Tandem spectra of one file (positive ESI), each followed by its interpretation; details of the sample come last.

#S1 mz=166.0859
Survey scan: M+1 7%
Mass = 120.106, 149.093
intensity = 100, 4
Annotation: Ion formula C9H12NO2+; adduct and structure open. Much of the strong signal is not assigned to this ion. Observed at 878 s. Collision energy 35.

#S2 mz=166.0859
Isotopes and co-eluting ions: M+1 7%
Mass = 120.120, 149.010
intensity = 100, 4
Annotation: Tentative composition C9H12NO2+. This scan alone may not settle the call. Much of the strong signal is not assigned to this ion. Observed at 881 s. Collision energy 35.

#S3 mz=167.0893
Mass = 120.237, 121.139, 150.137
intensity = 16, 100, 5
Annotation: Tentative composition C9H12NO2+. The selected precursor is its M+1 isotope peak. Observed at 882 s. Collision energy 35.

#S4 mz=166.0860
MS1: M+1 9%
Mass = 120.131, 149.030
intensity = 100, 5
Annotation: Tentative composition C9H12NO2+. This scan alone may not settle the call. Much of the strong signal is not assigned to this ion. Observed at 883 s. Collision energy 35.

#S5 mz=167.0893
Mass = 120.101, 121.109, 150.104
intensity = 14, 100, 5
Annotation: Tentative composition C9H12NO2+. The selected precursor is its M+1 isotope peak. Observed at 884 s. Collision energy 35.

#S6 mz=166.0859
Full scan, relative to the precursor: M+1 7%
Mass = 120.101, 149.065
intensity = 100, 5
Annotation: Ion formula C9H12NO2+; adduct and structure open. This scan alone may not settle the call. Much of the strong signal is not assigned to this ion. Observed at 884 s. Collision energy 35.

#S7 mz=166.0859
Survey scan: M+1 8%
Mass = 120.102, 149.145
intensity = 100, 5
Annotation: Ion formula C9H12NO2+; adduct and structure open. This scan alone may not settle the call. Much of the strong signal is not assigned to this ion. Observed at 886 s. Collision energy 35.

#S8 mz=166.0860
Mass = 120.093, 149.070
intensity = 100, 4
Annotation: Tentative composition C9H12NO2+. This scan alone may not settle the call. Observed at 888 s. Collision energy 35.

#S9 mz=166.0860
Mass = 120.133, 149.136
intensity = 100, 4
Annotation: Tentative composition C9H12NO2+. This scan alone may not settle the call. Much of the strong signal is not assigned to this ion. Observed at 891 s. Collision energy 35.

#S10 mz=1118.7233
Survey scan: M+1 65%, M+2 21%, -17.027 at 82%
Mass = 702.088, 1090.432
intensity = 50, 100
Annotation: Tentative composition C60H96N9O11+. This ion alone may not settle the call. Much of the strong signal is not assigned to this ion. Observed at 892 s. Collision energy 35.

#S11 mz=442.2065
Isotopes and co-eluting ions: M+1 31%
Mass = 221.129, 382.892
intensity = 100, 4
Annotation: Likely siloxane background ion. This scan alone may not settle the call. Confidence 0.93. Observed at 895 s. Collision energy 35.

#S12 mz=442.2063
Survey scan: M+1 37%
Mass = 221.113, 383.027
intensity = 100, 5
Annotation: Likely siloxane background ion. This scan alone may not settle the call. Confidence 0.93. Observed at 896 s. Collision energy 35.

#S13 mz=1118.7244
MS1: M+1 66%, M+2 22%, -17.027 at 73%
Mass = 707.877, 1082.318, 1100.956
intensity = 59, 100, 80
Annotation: Tentative composition C60H96N9O11+. This ion alone may not settle the call. Much of the strong signal is not assigned to this ion. Observed at 897 s. Collision energy 35.

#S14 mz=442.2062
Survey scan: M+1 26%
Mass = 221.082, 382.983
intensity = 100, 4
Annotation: Likely siloxane background ion. This scan alone may not settle the call. Confidence 0.93. Observed at 898 s. Collision energy 35.

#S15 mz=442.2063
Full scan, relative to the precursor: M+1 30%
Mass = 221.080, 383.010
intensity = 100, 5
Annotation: Likely siloxane background ion. This scan alone may not settle the call. Confidence 0.93. Observed at 900 s. Collision energy 35.

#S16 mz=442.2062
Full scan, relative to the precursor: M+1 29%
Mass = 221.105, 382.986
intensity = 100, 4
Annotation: Likely siloxane background ion. This scan alone may not settle the call. Confidence 0.93. Observed at 902 s. Collision energy 35.

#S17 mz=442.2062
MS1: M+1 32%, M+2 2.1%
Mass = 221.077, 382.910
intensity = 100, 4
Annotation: Likely siloxane background ion. This scan alone may not settle the call. Confidence 0.93. Observed at 903 s. Collision energy 35.

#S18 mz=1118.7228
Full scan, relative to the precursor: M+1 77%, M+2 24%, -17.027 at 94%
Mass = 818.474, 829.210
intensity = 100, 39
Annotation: Tentative composition C60H96N9O11+. This ion alone may not settle the call. Confidence 0.69. Observed at 904 s. Collision energy 35.

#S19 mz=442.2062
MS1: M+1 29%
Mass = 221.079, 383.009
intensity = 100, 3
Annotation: Likely siloxane background ion. This scan alone may not settle the call. Confidence 0.93. Observed at 905 s. Collision energy 35.

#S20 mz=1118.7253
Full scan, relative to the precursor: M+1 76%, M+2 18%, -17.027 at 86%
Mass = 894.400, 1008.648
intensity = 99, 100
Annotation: Tentative composition C60H96N9O11+. This ion alone may not settle the call. Confidence 0.70. Observed at 906 s. Collision energy 35.

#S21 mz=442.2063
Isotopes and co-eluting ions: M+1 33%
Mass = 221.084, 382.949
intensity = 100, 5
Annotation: Likely siloxane background ion. Confidence 0.95. Observed at 908 s. Collision energy 35.

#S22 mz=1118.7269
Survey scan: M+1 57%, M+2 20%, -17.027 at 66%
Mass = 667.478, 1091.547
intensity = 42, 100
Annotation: Tentative composition C60H96N9O11+. This ion alone may not settle the call. Much of the strong signal is not assigned to this ion. Observed at 909 s. Collision energy 35.

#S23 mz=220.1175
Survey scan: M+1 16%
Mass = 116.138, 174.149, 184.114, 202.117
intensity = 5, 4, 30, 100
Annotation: Ion formula C9H18NO5+; adduct and structure open. This scan alone may not settle the call. Much of the strong signal is not assigned to this ion. Observed at 909 s. Collision energy 35.

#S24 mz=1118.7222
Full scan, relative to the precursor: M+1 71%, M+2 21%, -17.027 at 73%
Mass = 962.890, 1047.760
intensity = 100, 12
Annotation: Tentative composition C60H96N9O11+. This ion alone may not settle the call. Much of the strong signal is not assigned to this ion. Observed at 910 s. Collision energy 35.

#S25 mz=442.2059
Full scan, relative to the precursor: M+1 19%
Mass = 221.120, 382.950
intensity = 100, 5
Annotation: Likely siloxane background ion. This scan alone may not settle the call. Confidence 0.93. Observed at 911 s. Collision energy 35.

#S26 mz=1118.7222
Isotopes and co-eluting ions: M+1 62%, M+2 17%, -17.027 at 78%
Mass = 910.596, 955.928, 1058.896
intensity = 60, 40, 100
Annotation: Tentative composition C60H96N9O11+. This ion alone may not settle the call. Much of the strong signal is not assigned to this ion. Observed at 917 s. Collision energy 35.

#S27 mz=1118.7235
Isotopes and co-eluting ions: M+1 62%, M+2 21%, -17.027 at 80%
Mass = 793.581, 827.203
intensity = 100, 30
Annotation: Tentative composition C60H96N9O11+. This ion alone may not settle the call. Confidence 0.71. Observed at 919 s. Collision energy 35.

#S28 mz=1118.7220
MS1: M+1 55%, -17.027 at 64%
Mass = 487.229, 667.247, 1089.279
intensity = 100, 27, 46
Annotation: [M+NH4]+ of C60H92N8O11; a weak lead is Aureobasidin A, CCC(C)C1NC(=O)C2CCCN2C(=O)C(Cc2ccccc2)N(C)C(=O)C(Cc2ccccc2)NC(=O)C(C(C)C)N(C)C(=O)C(C(C)CC)OC(=O)C(C(C)(C)O)N(C)C(=O)C(CC(C)C)NC(=O)C(C(C)C)N(C)C1=O or something close to it. This ion alone may not settle the call. Confidence 0.54. Observed at 922 s. Collision energy 35.
Annotated peaks: 667.247 = C30H35N8O10+

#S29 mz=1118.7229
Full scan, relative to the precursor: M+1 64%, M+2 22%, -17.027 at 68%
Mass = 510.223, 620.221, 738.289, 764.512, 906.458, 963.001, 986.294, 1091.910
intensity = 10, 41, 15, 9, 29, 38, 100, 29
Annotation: Tentative composition C60H96N9O11+. This ion alone may not settle the call. Much of the strong signal is not assigned to this ion. Observed at 940 s. Collision energy 35.

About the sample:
Organism listed for the study: Brassica oleracea var. capitata
MS platform: LTQ-FT (Thermo Fisher Scientific)
Sample metadata: cultivar: Kanroku; tissue: leaf; organism: Brassica oleracea var. capitata
Title: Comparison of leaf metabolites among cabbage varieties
